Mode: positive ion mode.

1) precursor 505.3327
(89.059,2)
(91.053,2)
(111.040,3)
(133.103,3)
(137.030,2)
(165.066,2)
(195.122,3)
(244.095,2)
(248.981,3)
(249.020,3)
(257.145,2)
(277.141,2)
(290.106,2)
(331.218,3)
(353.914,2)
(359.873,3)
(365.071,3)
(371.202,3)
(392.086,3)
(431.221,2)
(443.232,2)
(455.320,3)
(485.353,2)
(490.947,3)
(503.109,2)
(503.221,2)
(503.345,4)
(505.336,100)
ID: Best ion formula, uncertain: C24H50NaO9+. Another ion of the same compound would help confirm this. Elutes at 4.4 min.

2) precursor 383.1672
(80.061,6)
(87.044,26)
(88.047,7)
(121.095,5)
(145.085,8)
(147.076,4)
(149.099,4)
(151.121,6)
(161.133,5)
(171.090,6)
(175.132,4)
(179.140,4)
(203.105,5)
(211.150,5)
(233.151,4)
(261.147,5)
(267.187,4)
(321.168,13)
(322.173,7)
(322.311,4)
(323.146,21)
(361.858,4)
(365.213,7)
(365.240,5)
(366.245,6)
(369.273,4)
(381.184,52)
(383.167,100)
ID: Best ion formula, uncertain: C17H28NaO8+. This scan alone may not settle the call. Elutes at 4.6 min.

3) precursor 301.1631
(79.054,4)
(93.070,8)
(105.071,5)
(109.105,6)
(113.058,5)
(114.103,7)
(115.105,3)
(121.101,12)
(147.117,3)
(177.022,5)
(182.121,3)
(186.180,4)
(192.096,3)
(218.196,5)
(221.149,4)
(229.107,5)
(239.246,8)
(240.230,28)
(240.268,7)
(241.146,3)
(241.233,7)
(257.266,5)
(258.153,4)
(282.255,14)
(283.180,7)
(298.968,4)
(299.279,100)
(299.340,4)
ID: Best ion formula, uncertain: C15H25O6+. This scan alone may not settle the call. Some main peaks are unassigned, so the spectrum may be mixed. Elutes at 4.6 min.

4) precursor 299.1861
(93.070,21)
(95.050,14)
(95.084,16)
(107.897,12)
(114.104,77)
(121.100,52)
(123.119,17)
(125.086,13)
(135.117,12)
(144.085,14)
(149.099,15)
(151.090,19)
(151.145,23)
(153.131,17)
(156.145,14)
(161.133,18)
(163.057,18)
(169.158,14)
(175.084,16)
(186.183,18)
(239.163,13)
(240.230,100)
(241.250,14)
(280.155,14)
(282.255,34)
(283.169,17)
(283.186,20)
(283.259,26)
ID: Best ion formula, uncertain: C16H27O5+. Elutes at 4.7 min.

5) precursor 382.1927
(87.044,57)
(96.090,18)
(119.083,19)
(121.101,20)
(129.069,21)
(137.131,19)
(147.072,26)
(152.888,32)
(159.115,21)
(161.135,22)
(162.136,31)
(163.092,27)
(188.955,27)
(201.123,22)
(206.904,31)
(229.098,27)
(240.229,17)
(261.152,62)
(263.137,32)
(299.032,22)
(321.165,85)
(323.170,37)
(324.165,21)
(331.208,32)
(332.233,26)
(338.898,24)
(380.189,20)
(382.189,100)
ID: Best ion formula, uncertain: C22H25FN3O2+. This scan alone may not settle the call. Elutes at 4.7 min.

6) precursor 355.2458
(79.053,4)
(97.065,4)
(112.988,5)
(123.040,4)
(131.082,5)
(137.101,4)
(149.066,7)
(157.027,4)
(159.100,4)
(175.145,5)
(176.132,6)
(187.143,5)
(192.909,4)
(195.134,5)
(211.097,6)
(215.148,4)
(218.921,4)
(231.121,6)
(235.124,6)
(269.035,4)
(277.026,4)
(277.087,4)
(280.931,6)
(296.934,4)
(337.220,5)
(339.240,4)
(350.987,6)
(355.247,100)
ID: The ion is C18H36NaO5+. Another ion of the same compound would help confirm this. Elutes at 4.7 min.

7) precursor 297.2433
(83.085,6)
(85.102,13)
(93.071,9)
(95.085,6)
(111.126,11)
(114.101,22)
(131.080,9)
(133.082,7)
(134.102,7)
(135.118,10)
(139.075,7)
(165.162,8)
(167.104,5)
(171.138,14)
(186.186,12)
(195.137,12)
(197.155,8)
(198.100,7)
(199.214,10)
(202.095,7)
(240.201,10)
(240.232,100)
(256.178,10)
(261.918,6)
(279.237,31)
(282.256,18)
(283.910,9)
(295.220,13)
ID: Best ion formula, uncertain: C18H33O3+. Some main peaks are unassigned, so the spectrum may be mixed. Elutes at 4.8 min.

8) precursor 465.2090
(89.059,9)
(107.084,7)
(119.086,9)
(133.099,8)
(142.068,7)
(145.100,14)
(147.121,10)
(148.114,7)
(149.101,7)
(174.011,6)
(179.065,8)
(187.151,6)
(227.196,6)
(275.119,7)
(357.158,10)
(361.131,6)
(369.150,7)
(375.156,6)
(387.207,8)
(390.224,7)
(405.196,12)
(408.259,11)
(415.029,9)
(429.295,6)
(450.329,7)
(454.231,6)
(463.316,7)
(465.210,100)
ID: Best ion formula, uncertain: C22H34NaO9+. This scan alone may not settle the call. Elutes at 4.8 min.

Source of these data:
Organism or sample type: Homo sapiens
Mass spectrometer: maXis impact HD
Method: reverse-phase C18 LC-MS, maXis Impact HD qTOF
Material: stool (fecal swab)
Extract: 90% ethanol-water
Project: American Gut Phase 1 - Metabolomics
